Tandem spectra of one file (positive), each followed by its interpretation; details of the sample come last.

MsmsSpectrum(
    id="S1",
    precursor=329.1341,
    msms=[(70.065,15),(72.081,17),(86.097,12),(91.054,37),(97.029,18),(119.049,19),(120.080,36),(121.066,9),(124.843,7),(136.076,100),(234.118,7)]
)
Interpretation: Tentative formulas, best first: C14H21N2O7+ 0.89. If right, neutral C14H20N2O7, [M+H]+. Under C14H21N2O7+: fragment formulas: 136.076 C8H10NO+, 121.066 C8H9O+, 120.080 C8H10N+, 119.049 C8H7O+, 97.029 C5H5O2+, 91.054 C7H7+, 86.097 C5H12N+, 72.081 C4H10N+, 70.065 C4H8N+. RT = 345 s CE 50.

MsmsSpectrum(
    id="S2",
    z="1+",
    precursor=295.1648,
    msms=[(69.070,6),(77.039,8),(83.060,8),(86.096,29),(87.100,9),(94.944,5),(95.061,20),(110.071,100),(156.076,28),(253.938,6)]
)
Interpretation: Ion formula probably C15H23N2O4+. RT = 344 s CE 50.

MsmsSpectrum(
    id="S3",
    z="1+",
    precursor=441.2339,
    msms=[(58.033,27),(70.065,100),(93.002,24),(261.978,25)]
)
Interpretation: Ion C20H33N4O7+, likely [M+H]+ of C20H32N4O7; structure open. This scan alone may not settle the call. Confidence 0.93. RT = 346 s CE 50.
Annotated peaks: m/z 70.065 C4H8N+

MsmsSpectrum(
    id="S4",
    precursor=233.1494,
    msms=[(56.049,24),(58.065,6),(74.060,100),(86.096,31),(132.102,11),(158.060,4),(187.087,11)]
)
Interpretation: Ion C10H21N2O4+, likely [M+H]+ of C10H20N2O4; structure open. Class: Carboxylic acids and derivatives. Confidence 0.98. RT = 344 s CE 50.
Annotated peaks: m/z 132.102 C6H14NO2+; m/z 86.096 C5H12N+; m/z 74.060 C3H8NO+; m/z 58.065 C3H8N+; m/z 56.049 C3H6N+
Possible structures for C10H20N2O4 [M+H]+ (probability): 30% Threonylleucine, CC(C)CC(NC(=O)C(N)C(C)O)C(=O)O; 10% Thr-Ile, CCC(C)C(NC(=O)C(N)C(C)O)C(=O)O; 60% something else

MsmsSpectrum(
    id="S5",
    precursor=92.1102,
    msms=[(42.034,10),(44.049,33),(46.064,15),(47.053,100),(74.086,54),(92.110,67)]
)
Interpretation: Precursor loses C2H7N to 47.053. RT = 342 s CE 50.

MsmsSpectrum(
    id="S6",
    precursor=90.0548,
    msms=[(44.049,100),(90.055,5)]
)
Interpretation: Ion C3H8NO2+, likely [M+H]+ of C3H7NO2; structure open. This scan alone may not settle the call. Confidence 0.71. RT = 345 s CE 50.
Annotated peaks: m/z 90.055 C3H8NO2+ precursor; m/z 44.049 C2H6N+ loss of CH2O2
Possible structures for C3H7NO2 [M+H]+ (probability): 31% Alanine, CC(N)C(=O)O; 5% Sarcosine, CNCC(=O)O; 4% beta-Alanine, NCCC(=O)O; 60% something else

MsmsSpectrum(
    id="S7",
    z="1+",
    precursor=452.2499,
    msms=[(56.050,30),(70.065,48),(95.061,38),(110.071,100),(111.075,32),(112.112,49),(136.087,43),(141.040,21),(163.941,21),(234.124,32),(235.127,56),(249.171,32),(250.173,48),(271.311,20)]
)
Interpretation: Ion formula probably C21H34N5O6+. This scan alone may not settle the call. Confidence 0.77. RT = 344 s CE 50.
Annotated peaks: m/z 249.171 C13H21N4O+; m/z 234.124 C12H16N3O2+; m/z 136.087 C7H10N3+; m/z 112.112 C7H14N+; m/z 110.071 C5H8N3+; m/z 95.061 C5H7N2+; m/z 70.065 C4H8N+; m/z 56.050 C3H6N+

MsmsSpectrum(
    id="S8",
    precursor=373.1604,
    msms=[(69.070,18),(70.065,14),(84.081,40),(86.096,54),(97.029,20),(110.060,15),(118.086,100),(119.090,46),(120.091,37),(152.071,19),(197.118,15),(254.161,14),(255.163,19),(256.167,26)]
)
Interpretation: Ion formula probably C14H27N3NaO5S+. What was isolated is the M+1 isotope of that ion. Confidence 0.65. RT = 347 s CE 50.

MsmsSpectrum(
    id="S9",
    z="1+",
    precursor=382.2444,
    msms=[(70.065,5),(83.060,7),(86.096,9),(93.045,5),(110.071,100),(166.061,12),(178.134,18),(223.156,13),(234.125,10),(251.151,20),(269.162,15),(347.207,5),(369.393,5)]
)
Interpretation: Tentatively CCC(C)C(N)C(=O)NC(Cc1cnc[nH]1)C(=O)NC(CC(C)C)C(=O)O or a related isomer (C18H31N5O4, [M+H]+). Class: Polypeptides. Confidence 0.52. RT = 347 s CE 50.
Annotated peaks: m/z 347.207 C18H27N4O3+ loss of H2O + NH3; m/z 269.162 C14H23NO4+•; m/z 251.151 C14H21NO3+•; m/z 234.125 C14H18O3+•; m/z 223.156 C11H19N4O+; m/z 178.134 C10H16N3+; m/z 166.061 C7H8N3O2+; m/z 110.071 C5H8N3+; m/z 93.045 C5H5N2+; m/z 86.096 C5H12N+; m/z 83.060 C4H7N2+; m/z 70.065 C4H8N+
Possible structures for C18H31N5O4 [M+H]+ (probability): 15% CC(C)CC(N)C(=O)NC(Cc1cnc[nH]1)C(=O)NC(CC(C)C)C(=O)O; 9% CCC(C)C(NC(=O)C(Cc1cnc[nH]1)NC(=O)C(N)CC(C)C)C(=O)O; 5% CCC(C)C(N)C(=O)NC(Cc1cnc[nH]1)C(=O)NC(CC(C)C)C(=O)O; 4% CCC(C)C(N)C(=O)NC(Cc1cnc[nH]1)C(=O)NC(C(=O)O)C(C)CC; 67% something else

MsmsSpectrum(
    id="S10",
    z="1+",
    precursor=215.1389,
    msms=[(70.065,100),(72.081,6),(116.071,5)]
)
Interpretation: [M+H]+ of C10H18N2O3; probably H-Pro-Val-OH, CC(C)C(NC(=O)C1CCCN1)C(=O)O or a near isomer. Class: Carboxylic acids and derivatives. Confidence 0.78. RT = 341 s CE 50.
Annotated peaks: m/z 116.071 C5H10NO2+ loss of C5H9NO; m/z 72.081 C4H10N+; m/z 70.065 C4H8N+
Possible structures for C10H18N2O3 [M+H]+ (probability): 78% H-Pro-Val-OH, CC(C)C(NC(=O)C1CCCN1)C(=O)O; 22% something else

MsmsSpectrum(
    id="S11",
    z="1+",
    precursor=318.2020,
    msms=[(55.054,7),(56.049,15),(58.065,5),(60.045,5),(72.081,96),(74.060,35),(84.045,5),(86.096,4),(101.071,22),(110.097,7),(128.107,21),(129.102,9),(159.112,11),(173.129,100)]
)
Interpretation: Tentatively Thr-Val-Val, CC(C)C(NC(=O)C(NC(=O)C(N)C(C)O)C(C)C)C(=O)O or a related isomer (C14H27N3O5, [M+H]+). Class: Polypeptides. Confidence 0.59. RT = 344 s CE 50.
Annotated peaks: m/z 173.129 C8H17N2O2+; m/z 159.112 C7H15N2O2+; m/z 129.102 C6H13N2O+; m/z 128.107 C7H14NO+; m/z 110.097 C7H12N+; m/z 101.071 C4H9N2O+; m/z 86.096 C5H12N+; m/z 84.045 C4H6NO+; m/z 74.060 C3H8NO+; m/z 72.081 C4H10N+; m/z 60.045 C2H6NO+; m/z 58.065 C3H8N+; m/z 56.049 C3H6N+; m/z 55.054 C4H7+
Possible structures for C14H27N3O5 [M+H]+ (probability): 59% Thr-Val-Val, CC(C)C(NC(=O)C(NC(=O)C(N)C(C)O)C(C)C)C(=O)O; 41% something else

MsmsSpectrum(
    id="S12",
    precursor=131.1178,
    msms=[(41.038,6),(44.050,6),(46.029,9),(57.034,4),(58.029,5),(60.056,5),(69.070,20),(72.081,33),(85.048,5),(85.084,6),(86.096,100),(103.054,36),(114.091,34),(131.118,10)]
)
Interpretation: Precursor loses NH3 to 114.091, CH3NO to 86.096. By mass alone: 114.091 C6H12NO+, 86.096 C5H12N+, 72.081 C4H10N+, 69.070 C5H9+, 58.029 C2H4NO+, 44.050 C2H6N+, 41.038 C3H5+. RT = 346 s CE 50.

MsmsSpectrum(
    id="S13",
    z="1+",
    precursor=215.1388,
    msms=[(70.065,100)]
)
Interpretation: [M+H]+ of C10H18N2O3; probably H-Pro-Val-OH, CC(C)C(NC(=O)C1CCCN1)C(=O)O or a near isomer. Class: Carboxylic acids and derivatives. Confidence 0.78. RT = 346 s CE 50.
Annotated peaks: m/z 70.065 C4H8N+
Possible structures for C10H18N2O3 [M+H]+ (probability): 78% H-Pro-Val-OH, CC(C)C(NC(=O)C1CCCN1)C(=O)O; 22% something else

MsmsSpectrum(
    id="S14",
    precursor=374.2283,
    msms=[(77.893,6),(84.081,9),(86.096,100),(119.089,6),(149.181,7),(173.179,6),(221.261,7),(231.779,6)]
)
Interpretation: Ion C17H32N3O6+, likely [M+H]+ of C17H31N3O6; structure open. This scan alone may not settle the call. Confidence 0.93. RT = 344 s CE 50.
Annotated peaks: m/z 86.096 C5H12N+; m/z 84.081 C5H10N+
Possible structures for C17H31N3O6 [M+H]+ (probability): 18% Ile-Ile-Glu, CCC(C)C(N)C(=O)NC(C(=O)NC(CCC(=O)O)C(=O)O)C(C)CC; 3% Ile-Leu-Glu, CCC(C)C(N)C(=O)NC(CC(C)C)C(=O)NC(CCC(=O)O)C(=O)O; 79% something else

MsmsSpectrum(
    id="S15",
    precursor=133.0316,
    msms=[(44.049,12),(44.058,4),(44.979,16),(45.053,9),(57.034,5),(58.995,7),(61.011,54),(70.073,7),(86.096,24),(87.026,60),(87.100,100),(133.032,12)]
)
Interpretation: Precursor loses CH2O2 to 87.026. By mass alone: 57.034 C3H5O+. The spectrum may be mixed. RT = 345 s CE 50.

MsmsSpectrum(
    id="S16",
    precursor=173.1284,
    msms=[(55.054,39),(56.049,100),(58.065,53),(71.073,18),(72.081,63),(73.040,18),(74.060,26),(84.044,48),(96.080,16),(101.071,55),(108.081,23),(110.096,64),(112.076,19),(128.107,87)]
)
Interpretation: Ion C8H17N2O2+, likely [M+H]+ of C8H16N2O2; structure open. Confidence 0.82. RT = 342 s CE 50.
Annotated peaks: m/z 128.107 C7H14NO+ loss of CH3NO; m/z 112.076 C6H10NO+ loss of C2H7NO; m/z 110.096 C7H12N+ loss of CH5NO2; m/z 108.081 C7H10N+ loss of CH7NO2; m/z 101.071 C4H9N2O+ loss of C4H8O; m/z 96.080 C6H10N+ loss of C2H7NO2; m/z 84.044 C4H6NO+ loss of C4H11NO; m/z 74.060 C3H8NO+ loss of C5H9NO; m/z 73.040 C2H5N2O+; m/z 72.081 C4H10N+; m/z 58.065 C3H8N+; m/z 56.049 C3H6N+; m/z 55.054 C4H7+

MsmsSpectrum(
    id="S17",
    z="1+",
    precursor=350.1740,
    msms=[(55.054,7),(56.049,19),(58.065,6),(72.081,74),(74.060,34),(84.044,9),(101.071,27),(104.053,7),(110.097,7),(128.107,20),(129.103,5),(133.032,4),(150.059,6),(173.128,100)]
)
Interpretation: Tentatively Thr-Val-Met, CSCCC(NC(=O)C(NC(=O)C(N)C(C)O)C(C)C)C(=O)O or a related isomer (C14H27N3O5S, [M+H]+). Class: Carboxylic acids and derivatives. Confidence 0.68. RT = 342 s CE 50.
Annotated peaks: m/z 173.128 C8H17N2O2+; m/z 150.059 C5H12NO2S+; m/z 133.032 C5H9O2S+; m/z 129.103 C6H13N2O+; m/z 128.107 C7H14NO+; m/z 110.097 C7H12N+; m/z 104.053 C4H10NS+; m/z 101.071 C4H9N2O+; m/z 84.044 C4H6NO+; m/z 74.060 C3H8NO+; m/z 72.081 C4H10N+; m/z 58.065 C3H8N+; m/z 56.049 C3H6N+; m/z 55.054 C4H7+
Possible structures for C14H27N3O5S [M+H]+ (probability): 68% Thr-Val-Met, CSCCC(NC(=O)C(NC(=O)C(N)C(C)O)C(C)C)C(=O)O; 5% Val-Thr-Met, CSCCC(NC(=O)C(NC(=O)C(N)C(C)C)C(C)O)C(=O)O; 27% something else

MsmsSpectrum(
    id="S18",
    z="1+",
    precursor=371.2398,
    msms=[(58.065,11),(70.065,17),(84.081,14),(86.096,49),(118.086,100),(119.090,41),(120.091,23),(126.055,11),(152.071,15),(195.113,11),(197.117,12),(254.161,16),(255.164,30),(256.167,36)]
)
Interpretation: By mass alone: 126.055 C6H8NO2+, 118.086 C5H12NO2+, 86.096 C5H12N+, 84.081 C5H10N+, 70.065 C4H8N+, 58.065 C3H8N+. RT = 345 s CE 50.

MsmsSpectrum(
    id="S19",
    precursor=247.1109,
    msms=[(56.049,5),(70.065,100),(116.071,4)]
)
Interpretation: [M+H]+ of C10H18N2O3S; probably Methionylproline, CSCCC(N)C(=O)N1CCCC1C(=O)O or a near isomer. Class: Carboxylic acids and derivatives. Confidence 0.73. RT = 345 s CE 50.
Annotated peaks: m/z 116.071 C5H10NO2+; m/z 70.065 C4H8N+; m/z 56.049 C3H6N+
Possible structures for C10H18N2O3S [M+H]+ (probability): 73% Methionylproline, CSCCC(N)C(=O)N1CCCC1C(=O)O; 4% Prolyl-Methionine, CSCCC(NC(=O)C1CCCN1)C(=O)O; 23% something else

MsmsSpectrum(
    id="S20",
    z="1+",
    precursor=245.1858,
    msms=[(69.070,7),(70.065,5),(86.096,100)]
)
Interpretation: Tentatively H-Leu-Ile-OH, CCC(C)C(NC(=O)C(N)CC(C)C)C(=O)O or a related isomer (C12H24N2O3, [M+H]+). Class: Carboxylic acids and derivatives. Confidence 0.58. RT = 345 s CE 50.
Annotated peaks: m/z 86.096 C5H12N+; m/z 70.065 C4H8N+; m/z 69.070 C5H9+

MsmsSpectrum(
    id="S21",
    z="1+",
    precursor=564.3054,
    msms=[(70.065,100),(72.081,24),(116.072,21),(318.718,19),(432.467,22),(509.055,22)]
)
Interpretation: By mass alone: 72.081 C4H10N+, 70.065 C4H8N+. RT = 347 s CE 50.

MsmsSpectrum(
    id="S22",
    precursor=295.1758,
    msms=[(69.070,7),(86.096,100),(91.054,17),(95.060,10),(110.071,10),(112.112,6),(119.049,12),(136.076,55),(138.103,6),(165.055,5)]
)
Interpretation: Ion formula probably C14H23N4O3+. Another ion of the same compound would help confirm this. Confidence 0.55. The spectrum may be mixed. RT = 347 s CE 50.
Annotated peaks: m/z 165.055 C9H9O3+; m/z 138.103 C7H12N3+; m/z 136.076 C8H10NO+; m/z 119.049 C8H7O+; m/z 112.112 C7H14N+; m/z 110.071 C5H8N3+; m/z 95.060 C5H7N2+; m/z 91.054 C7H7+; m/z 86.096 C5H12N+; m/z 69.070 C5H9+

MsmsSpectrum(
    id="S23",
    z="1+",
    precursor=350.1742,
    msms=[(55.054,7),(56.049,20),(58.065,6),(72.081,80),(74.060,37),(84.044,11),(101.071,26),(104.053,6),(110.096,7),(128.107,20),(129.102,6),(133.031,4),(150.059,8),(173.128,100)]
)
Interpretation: Tentatively Thr-Val-Met, CSCCC(NC(=O)C(NC(=O)C(N)C(C)O)C(C)C)C(=O)O or a related isomer (C14H27N3O5S, [M+H]+). Class: Carboxylic acids and derivatives. Confidence 0.68. RT = 347 s CE 50.
Annotated peaks: m/z 173.128 C8H17N2O2+; m/z 150.059 C5H12NO2S+; m/z 133.031 C5H9O2S+; m/z 129.102 C6H13N2O+; m/z 128.107 C7H14NO+; m/z 110.096 C7H12N+; m/z 104.053 C4H10NS+; m/z 101.071 C4H9N2O+; m/z 84.044 C4H6NO+; m/z 74.060 C3H8NO+; m/z 72.081 C4H10N+; m/z 58.065 C3H8N+; m/z 56.049 C3H6N+; m/z 55.054 C4H7+
Possible structures for C14H27N3O5S [M+H]+ (probability): 68% Thr-Val-Met, CSCCC(NC(=O)C(NC(=O)C(N)C(C)O)C(C)C)C(=O)O; 5% Val-Thr-Met, CSCCC(NC(=O)C(NC(=O)C(N)C(C)C)C(C)O)C(=O)O; 27% something else

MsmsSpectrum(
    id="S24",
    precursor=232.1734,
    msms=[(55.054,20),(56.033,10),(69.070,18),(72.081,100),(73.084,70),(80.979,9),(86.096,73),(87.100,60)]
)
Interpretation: Tentatively ValylIsoleucine, CCC(C)C(NC(=O)C(N)C(C)C)C(=O)O or a related isomer (C11H22N2O3, [M+H]+). Class: Carboxylic acids and derivatives. What was isolated is the M+1 isotope of that ion. Confidence 0.51. RT = 345 s CE 50.

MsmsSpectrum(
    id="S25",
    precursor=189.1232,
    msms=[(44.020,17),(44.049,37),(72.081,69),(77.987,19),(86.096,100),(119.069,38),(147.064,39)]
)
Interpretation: Ion C8H17N2O3+, likely [M+H]+ of C8H16N2O3; structure open. Class: Carboxylic acids and derivatives. Confidence 0.78. RT = 343 s CE 50.
Annotated peaks: m/z 86.096 C5H12N+; m/z 72.081 C4H10N+; m/z 44.049 C2H6N+

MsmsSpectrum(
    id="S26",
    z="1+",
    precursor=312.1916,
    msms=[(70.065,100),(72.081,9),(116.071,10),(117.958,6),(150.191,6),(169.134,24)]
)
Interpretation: Tentatively Pro-Val-Pro, CC(C)C(NC(=O)C1CCCN1)C(=O)N1CCCC1C(=O)O or a related isomer (C15H25N3O4, [M+H]+). Class: Carboxylic acids and derivatives. Confidence 0.64. RT = 344 s CE 50.
Annotated peaks: m/z 169.134 C9H17N2O+; m/z 116.071 C5H10NO2+; m/z 72.081 C4H10N+; m/z 70.065 C4H8N+
Possible structures for C15H25N3O4 [M+H]+ (probability): 64% Pro-Val-Pro, CC(C)C(NC(=O)C1CCCN1)C(=O)N1CCCC1C(=O)O; 6% Val-pro-pro, CC(C)C(N)C(=O)N1CCCC1C(=O)N1CCCC1C(=O)O; 30% something else

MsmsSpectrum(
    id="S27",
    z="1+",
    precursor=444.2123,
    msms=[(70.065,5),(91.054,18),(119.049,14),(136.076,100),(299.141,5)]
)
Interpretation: [M+H]+ of C23H29N3O6; probably Tyr-Tyr-Val, CC(C)C(NC(=O)C(Cc1ccc(O)cc1)NC(=O)C(N)Cc1ccc(O)cc1)C(=O)O or a near isomer. Class: Carboxylic acids and derivatives. Confidence 0.72. RT = 343 s CE 50.
Annotated peaks: m/z 136.076 C8H10NO+; m/z 119.049 C8H7O+; m/z 91.054 C7H7+; m/z 70.065 C4H8N+
Possible structures for C23H29N3O6 [M+H]+ (probability): 72% Tyr-Tyr-Val, CC(C)C(NC(=O)C(Cc1ccc(O)cc1)NC(=O)C(N)Cc1ccc(O)cc1)C(=O)O; 28% something else

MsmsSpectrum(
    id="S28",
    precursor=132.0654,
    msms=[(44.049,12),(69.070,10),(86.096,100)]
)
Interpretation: Ion formula C5H10NO3+; adduct and structure open. Much of the strong signal is not assigned to this ion. The spectrum may be mixed. RT = 343 s CE 50.

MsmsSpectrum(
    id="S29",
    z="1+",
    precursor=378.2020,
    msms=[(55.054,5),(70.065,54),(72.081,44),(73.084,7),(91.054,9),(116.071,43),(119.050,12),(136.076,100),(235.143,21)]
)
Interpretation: Tentatively Tyr-Val-Pro, CC(C)C(NC(=O)C(N)Cc1ccc(O)cc1)C(=O)N1CCCC1C(=O)O or a related isomer (C19H27N3O5, [M+H]+). Class: Carboxylic acids and derivatives. Confidence 0.52. RT = 345 s CE 50.
Annotated peaks: m/z 235.143 C13H19N2O2+; m/z 136.076 C8H10NO+; m/z 119.050 C8H7O+; m/z 116.071 C5H10NO2+; m/z 91.054 C7H7+; m/z 72.081 C4H10N+; m/z 70.065 C4H8N+; m/z 55.054 C4H7+
Possible structures for C19H27N3O5 [M+H]+ (probability): 27% Val-Tyr-Pro, CC(C)C(N)C(=O)NC(Cc1ccc(O)cc1)C(=O)N1CCCC1C(=O)O; 20% Tyr-Val-Pro, CC(C)C(NC(=O)C(N)Cc1ccc(O)cc1)C(=O)N1CCCC1C(=O)O; 53% something else

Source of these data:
Instrument: Thermo Orbitrap Exploris 240
Run type: pooled QC
Sample: material: Bacterial cells
Title: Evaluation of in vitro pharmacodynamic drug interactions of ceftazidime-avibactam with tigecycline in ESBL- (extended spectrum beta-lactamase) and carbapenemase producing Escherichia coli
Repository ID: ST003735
